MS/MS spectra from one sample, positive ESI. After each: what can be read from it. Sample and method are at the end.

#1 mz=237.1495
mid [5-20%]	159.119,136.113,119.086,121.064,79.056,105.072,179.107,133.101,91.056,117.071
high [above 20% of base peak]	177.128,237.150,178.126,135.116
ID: Best ion formula, uncertain: C14H21O3+. (p = 0.89). It comes off at 214 s.
Annotated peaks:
117.071 = C9H9+
119.086 = C9H11+
121.064 = C8H9O+
133.101 = C10H13+
135.116 = C10H15+
177.128 = C12H17O+ loss of C2H4O2
179.107 = C11H15O2+ loss of C3H6O
237.150 = C14H21O3+ precursor

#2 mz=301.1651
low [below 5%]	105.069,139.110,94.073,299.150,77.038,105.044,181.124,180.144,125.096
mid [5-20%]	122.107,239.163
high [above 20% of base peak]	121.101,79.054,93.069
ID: Ion C15H25O6+, likely [M+H]+ of C15H24O6; structure open. (p = 0.87). It comes off at 215 s.
Annotated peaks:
79.054 = C6H7+
93.069 = C7H9+
105.069 = C8H9+
121.101 = C9H13+
239.163 = C14H23O3+ loss of CH2O3

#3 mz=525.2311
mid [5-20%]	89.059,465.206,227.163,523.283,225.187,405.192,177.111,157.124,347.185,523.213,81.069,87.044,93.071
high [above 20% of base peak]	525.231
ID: Best ion formula, uncertain: C24H38NaO11+. (p = 0.59). It comes off at 219 s.
Annotated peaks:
87.044 = C4H7O2+
89.059 = C4H9O2+
93.071 = C7H9+
177.111 = C8H17O4+
405.192 = C22H29O7+
525.231 = C24H38NaO11+ precursor

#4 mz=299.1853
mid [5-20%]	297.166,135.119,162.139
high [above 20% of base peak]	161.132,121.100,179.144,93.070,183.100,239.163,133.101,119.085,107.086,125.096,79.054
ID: Ion formula C16H27O5+; adduct and structure open. This scan alone may not settle the call. (p = 0.94). It comes off at 219 s.
Annotated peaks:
79.054 = C6H7+
93.070 = C7H9+
107.086 = C8H11+
119.085 = C9H11+
121.100 = C9H13+
125.096 = C8H13O+
133.101 = C10H13+
161.132 = C12H17+
179.144 = C12H19O+
239.163 = C14H23O3+ loss of C2H4O2
Ranked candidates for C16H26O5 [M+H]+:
COC1OC(OC(C)=O)C23OCCC2C(C)CCC3C1C 0.11
other 0.89

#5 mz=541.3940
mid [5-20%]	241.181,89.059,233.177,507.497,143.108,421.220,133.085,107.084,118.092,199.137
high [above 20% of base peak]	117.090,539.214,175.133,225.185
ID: Ion formula C27H57O10+; adduct and structure open. This scan alone may not settle the call. It comes off at 220 s.

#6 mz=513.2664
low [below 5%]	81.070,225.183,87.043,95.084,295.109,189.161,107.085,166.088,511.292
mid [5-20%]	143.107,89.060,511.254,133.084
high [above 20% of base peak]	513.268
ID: Best ion formula, uncertain: C25H38N4NaO6+. The call may need more than this one scan. (p = 0.59). It comes off at 221 s.
Annotated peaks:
81.070 = C6H9+
107.085 = C8H11+
143.107 = C8H15O2+
225.183 = C12H26NaO2+
513.268 = C25H38N4NaO6+ precursor

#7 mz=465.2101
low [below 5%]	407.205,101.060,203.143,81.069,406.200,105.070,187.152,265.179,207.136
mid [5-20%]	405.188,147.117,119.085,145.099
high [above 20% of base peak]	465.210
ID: Best ion formula, uncertain: C22H34NaO9+. (p = 0.60). It comes off at 224 s.
Annotated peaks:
81.069 = C6H9+
101.060 = C5H9O2+
105.070 = C8H9+
119.085 = C9H11+
147.117 = C11H15+
203.143 = C14H19O+
207.136 = C11H20NaO2+
405.188 = C20H30NaO7+ loss of C2H4O2
406.200 = C22H30O7+•
465.210 = C22H34NaO9+ precursor

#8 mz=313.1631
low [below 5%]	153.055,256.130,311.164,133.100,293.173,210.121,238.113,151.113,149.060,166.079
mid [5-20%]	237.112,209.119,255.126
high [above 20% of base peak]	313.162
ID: Mass differences fit C6H12O6 to 133.100. Fragments with one fitting formula: 151.113 C10H15O+. It comes off at 228 s.

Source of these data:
Acquired on: maXis
This injection: run type: blank; method: RP C18 LC-MS/MS positive, maXis qTOF
Project: AMG 500 antibiotics 09222016
Keywords: Fecal, American Gut, antibiotic
MassIVE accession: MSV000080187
